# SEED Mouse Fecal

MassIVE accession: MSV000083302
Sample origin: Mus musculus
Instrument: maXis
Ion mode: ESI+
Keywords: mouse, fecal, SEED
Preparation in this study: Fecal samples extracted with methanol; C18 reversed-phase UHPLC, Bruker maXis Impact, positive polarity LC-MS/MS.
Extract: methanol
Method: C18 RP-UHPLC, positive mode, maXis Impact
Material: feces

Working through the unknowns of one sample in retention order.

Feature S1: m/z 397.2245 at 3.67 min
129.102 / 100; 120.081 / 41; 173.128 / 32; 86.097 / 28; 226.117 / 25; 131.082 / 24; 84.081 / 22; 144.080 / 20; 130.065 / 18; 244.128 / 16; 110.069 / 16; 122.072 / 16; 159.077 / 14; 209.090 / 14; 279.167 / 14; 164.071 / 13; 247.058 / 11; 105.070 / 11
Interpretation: Small ions: 144.080 C10H10N+, 130.065 C9H8N+, 120.081 C8H10N+, 86.097 C5H12N+, 84.081 C5H10N+. Often a marker: 130.065 (indole methylene), 120.081 (phenylalanine immonium), 86.097 (leucine or isoleucine immonium); isomers are possible. Formula: undetermined. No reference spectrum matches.

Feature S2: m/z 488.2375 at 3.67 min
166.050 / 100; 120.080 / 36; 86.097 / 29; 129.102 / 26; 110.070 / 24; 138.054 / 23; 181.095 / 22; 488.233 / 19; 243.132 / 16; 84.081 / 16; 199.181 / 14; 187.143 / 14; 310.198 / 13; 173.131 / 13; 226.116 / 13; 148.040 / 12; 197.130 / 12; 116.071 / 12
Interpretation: Small ions: 116.071 C5H10NO2+, 86.097 C5H12N+, 84.081 C5H10N+. Often a marker: 86.097 (leucine or isoleucine immonium), 84.081 (lysine or pipecolate immonium); isomers are possible. Formula: undetermined. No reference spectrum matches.

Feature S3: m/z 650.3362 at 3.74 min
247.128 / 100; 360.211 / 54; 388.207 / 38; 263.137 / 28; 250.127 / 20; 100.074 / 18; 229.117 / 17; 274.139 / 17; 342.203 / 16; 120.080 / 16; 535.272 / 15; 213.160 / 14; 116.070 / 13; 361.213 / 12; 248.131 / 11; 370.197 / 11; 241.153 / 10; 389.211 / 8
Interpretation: Ion C31H48N5O10+, likely [M+H]+ of C31H47N5O10; structure open. Class: Carboxylic acids and derivatives. Confidence 0.80.

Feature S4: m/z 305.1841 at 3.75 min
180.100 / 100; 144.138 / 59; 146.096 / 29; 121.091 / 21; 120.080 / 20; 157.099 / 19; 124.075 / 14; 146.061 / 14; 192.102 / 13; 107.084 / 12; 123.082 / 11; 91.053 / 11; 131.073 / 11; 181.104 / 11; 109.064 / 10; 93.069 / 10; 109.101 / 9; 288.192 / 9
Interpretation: Tentative composition C17H25N2O3+. This scan alone may not settle the call. Confidence 0.80.

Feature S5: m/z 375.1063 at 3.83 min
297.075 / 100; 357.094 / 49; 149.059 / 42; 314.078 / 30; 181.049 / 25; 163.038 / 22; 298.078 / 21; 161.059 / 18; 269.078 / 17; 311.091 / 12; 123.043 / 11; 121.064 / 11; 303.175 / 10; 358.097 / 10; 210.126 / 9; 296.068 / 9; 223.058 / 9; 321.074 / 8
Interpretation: Precursor loses H2O to 357.094, CH2O2 + H2O to 311.091. Ion C19H19O8+, likely [M+H]+ of C19H18O8; structure open. Confidence 0.88.

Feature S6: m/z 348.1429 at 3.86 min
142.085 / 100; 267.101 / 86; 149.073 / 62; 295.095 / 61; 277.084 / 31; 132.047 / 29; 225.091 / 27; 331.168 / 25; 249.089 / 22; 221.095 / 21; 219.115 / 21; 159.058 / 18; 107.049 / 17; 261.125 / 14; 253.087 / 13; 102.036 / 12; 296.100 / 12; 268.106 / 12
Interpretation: Tentative composition C18H22NO6+. This scan alone may not settle the call. Confidence 0.78.

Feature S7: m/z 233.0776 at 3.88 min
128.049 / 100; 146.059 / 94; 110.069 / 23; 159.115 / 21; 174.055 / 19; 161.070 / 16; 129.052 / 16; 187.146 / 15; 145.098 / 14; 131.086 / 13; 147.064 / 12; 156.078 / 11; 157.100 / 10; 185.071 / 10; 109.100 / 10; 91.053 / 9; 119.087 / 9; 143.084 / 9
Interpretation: The ion is C11H14NaO4+. This ion alone may not settle the call. Some main peaks are unassigned, so the spectrum may be mixed.

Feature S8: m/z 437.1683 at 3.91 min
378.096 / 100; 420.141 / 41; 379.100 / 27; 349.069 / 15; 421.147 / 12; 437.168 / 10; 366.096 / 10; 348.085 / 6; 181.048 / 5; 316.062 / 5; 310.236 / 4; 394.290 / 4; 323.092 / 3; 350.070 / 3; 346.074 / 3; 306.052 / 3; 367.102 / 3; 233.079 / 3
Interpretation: Precursor loses NH3 to 420.141, C3H9N to 378.096. Ranked ion formulas (unconfirmed): C24H25N2O6+ (score 0.62, explains 84%); C16H29N4O8S+ (score 0.28, explains 90%). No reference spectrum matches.

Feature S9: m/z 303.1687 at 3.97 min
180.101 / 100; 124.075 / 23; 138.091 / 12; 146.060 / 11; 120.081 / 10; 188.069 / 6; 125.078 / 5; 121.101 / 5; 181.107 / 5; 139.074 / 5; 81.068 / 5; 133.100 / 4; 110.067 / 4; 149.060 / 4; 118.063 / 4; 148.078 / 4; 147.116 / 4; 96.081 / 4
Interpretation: Tentative composition C17H23N2O3+. Confidence 0.66.

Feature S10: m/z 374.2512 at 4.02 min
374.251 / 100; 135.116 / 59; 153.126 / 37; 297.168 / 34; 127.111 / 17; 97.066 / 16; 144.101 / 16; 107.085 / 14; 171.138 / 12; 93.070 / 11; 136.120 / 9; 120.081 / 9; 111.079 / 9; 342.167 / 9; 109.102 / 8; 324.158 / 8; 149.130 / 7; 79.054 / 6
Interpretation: Ion C19H36NO6+, likely [M+H]+ of C19H35NO6; structure open. Confidence 0.78.
Structure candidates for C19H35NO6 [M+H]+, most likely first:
- CCCCCC(O)C1CCC(CC(=O)OC(CC(=O)[O-])C[N+](C)(C)C)O1 (in silico) 12%
- not listed 88%

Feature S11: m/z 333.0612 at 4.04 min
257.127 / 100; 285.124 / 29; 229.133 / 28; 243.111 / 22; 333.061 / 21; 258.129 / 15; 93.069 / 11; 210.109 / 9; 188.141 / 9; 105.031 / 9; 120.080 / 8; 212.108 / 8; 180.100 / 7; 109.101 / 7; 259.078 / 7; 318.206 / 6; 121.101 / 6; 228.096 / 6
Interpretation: The ion is C12H14N4NaO4S+. This ion alone may not settle the call. Some main peaks are unassigned, so the spectrum may be mixed.

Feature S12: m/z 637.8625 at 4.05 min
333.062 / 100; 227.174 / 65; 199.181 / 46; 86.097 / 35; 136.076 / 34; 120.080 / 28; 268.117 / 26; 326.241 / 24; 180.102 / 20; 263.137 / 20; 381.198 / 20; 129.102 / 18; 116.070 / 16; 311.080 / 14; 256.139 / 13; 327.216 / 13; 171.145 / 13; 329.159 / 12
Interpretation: Small ions: 116.070 C5H10NO2+, 86.097 C5H12N+. Often a marker: 86.097 (leucine or isoleucine immonium); isomers are possible. Formula: undetermined. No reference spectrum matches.

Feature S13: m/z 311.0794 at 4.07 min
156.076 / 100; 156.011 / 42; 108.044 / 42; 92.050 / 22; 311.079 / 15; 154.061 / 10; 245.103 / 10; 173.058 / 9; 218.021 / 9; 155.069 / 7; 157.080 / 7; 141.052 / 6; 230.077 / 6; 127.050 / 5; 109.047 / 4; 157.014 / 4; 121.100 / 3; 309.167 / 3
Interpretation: Likely Sulfadimethoxine, COc1cc(NS(=O)(=O)c2ccc(N)cc2)nc(OC)n1 (C12H14N4O4S, [M+H]+). Confidence 0.78.
Structure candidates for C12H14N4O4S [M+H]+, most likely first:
- Sulfadimethoxine, COc1cc(NS(=O)(=O)c2ccc(N)cc2)nc(OC)n1 78%
- sulphamoprine, COc1cc(OC)nc(NS(=O)(=O)c2ccc(N)cc2)n1 9%
- Sulfadoxine, COc1ncnc(NS(=O)(=O)c2ccc(N)cc2)c1OC 5%
- not listed 8%

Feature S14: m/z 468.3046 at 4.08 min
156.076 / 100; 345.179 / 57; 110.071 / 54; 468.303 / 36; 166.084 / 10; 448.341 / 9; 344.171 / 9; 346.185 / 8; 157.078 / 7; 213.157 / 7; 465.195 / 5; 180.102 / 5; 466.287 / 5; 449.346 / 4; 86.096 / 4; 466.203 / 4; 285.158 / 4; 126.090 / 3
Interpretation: Ion C24H42N3O6+, likely [M+H]+ of C24H41N3O6; structure open. This scan alone may not settle the call. Confidence 0.71.

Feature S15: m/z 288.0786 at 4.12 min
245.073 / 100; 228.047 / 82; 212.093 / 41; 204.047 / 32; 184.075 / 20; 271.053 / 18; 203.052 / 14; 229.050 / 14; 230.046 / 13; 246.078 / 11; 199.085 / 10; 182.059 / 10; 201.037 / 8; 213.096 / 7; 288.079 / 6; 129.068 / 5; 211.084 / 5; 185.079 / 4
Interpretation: Precursor loses NH3 to 271.053, HNCO to 245.073. Tentative composition C14H14N3O2S+. Confidence 0.53.

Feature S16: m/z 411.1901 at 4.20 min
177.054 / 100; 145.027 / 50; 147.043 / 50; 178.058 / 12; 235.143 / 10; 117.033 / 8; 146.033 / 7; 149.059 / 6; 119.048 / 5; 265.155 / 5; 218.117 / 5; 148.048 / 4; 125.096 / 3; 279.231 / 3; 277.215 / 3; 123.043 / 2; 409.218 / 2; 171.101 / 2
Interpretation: Likely COc1cc(C=CC(=O)NCCCCNC(=O)C=Cc2ccc(O)cc2)ccc1O (C23H26N2O5, [M+H]+). Confidence 0.71.
Structure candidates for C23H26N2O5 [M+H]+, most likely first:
- COc1cc(C=CC(=O)NCCCCNC(=O)C=Cc2ccc(O)cc2)ccc1O 71%
- Coumaroyl feruloylputrescine, COc1cc(C=CC(=O)N(CCCCN)C(=O)C=Cc2ccc(O)cc2)ccc1O 4%
- not listed 25%

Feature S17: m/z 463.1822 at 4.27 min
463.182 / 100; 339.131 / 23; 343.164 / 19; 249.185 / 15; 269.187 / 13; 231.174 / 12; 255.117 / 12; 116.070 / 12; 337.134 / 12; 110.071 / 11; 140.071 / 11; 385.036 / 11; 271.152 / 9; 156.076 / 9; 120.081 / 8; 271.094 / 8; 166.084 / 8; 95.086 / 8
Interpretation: [M+Na]+ of C24H28N2O6; a weak lead is Diferuloyl putrescine, COc1cc(C=CC(=O)NCCCCNC(=O)C=Cc2ccc(O)c(OC)c2)ccc1O or something close to it. This ion alone may not settle the call. Confidence 0.51.

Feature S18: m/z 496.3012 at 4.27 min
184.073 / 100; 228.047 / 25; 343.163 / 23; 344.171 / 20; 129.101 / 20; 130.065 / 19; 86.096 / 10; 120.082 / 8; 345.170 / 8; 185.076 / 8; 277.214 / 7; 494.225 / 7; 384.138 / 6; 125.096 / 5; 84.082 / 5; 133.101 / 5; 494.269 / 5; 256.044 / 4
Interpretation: Tentatively the lipid PC 15:0 (C23H46NO8P, [M+H]+). Confidence 0.66.

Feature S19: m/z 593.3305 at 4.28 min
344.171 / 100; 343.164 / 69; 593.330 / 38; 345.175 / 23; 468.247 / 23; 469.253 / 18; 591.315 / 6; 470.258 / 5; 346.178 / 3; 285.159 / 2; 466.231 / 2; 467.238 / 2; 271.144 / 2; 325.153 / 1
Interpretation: Ion C33H45N4O6+, likely [M+H]+ of C33H44N4O6; structure open. Class: Tetrapyrroles and derivatives. Confidence 0.88.
Structure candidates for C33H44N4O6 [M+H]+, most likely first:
- CCC1=C(C)C(=O)NC1CC1=NC(=Cc2[nH]c(CC3NC(=O)C(CC)C3C)c(C)c2CCC(=O)O)C(CCC(=O)O)=C1C (in silico) 12%
- CCC=C(C)C(Cc1[nH]c(C=C2N=C(CC3NC(=O)C(C)=C3CC)C(C)=C2CCC(=O)O)c(CCC(=O)O)c1C)NC=O 4%
- not listed 84%

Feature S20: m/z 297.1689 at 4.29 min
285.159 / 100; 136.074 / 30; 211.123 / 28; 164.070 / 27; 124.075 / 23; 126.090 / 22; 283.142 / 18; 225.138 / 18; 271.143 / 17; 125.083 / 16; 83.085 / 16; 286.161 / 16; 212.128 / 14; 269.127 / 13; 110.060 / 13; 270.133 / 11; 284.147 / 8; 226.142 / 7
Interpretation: Tentative composition C16H25O5+. This scan alone may not settle the call. Some main peaks are unassigned, so the spectrum may be mixed.

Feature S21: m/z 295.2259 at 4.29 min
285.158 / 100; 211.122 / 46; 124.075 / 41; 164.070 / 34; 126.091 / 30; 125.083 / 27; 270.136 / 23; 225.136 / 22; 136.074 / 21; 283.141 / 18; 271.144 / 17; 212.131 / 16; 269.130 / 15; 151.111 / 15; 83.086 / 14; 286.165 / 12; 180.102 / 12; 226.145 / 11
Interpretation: Small ions: 83.086 C6H11+. Formula: undetermined. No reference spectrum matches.

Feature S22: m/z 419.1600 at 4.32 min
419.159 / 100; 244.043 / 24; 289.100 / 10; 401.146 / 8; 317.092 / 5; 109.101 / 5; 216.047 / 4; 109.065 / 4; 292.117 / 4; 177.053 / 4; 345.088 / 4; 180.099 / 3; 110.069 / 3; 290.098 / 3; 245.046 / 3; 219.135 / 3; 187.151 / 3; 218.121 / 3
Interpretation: Small ions: 109.101 C8H13+. Formula: undetermined. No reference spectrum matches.

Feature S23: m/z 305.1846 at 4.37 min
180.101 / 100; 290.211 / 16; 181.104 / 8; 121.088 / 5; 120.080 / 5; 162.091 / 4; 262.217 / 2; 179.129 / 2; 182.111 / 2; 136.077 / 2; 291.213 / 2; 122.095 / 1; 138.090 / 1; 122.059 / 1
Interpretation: Ranked ion formulas (unconfirmed): C17H25N2O3+ (score 0.53, explains 63%). The first would be C17H24N2O3 as [M+H]+. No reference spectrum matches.

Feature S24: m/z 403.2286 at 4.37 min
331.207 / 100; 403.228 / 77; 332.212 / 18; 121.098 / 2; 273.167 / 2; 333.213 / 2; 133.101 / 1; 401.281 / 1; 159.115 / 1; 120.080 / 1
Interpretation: Ion C18H36NaO8+, likely [M+Na]+ of C18H36O8; structure open. Confidence 0.85.
Structure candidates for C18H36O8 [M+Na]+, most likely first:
- CC(O)COC(C)COC(C)COC(C)COC(C)COCCC(=O)O 30%
- CCC(C)COCCOCCOCCOCCOCCOCCC(=O)O 12%
- CC(O)COC(C)COC(C)COC(C)COC(C)COC(C)C(=O)O (in silico) 3%
- not listed 55%

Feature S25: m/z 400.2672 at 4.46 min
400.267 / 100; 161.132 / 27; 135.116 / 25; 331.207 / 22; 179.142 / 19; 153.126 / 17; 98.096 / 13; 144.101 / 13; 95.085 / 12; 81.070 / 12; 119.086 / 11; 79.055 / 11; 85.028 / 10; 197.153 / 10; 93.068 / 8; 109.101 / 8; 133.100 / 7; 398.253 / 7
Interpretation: Ion C21H38NO6+, likely [M+H]+ of C21H37NO6; structure open. Confidence 0.80.
